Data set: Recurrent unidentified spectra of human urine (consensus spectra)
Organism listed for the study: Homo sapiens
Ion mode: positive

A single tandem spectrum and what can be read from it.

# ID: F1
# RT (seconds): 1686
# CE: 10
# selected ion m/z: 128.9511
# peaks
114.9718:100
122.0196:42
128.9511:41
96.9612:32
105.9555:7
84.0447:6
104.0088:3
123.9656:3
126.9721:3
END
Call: Reads as iron adduct ion (FeC2H3NO2+).
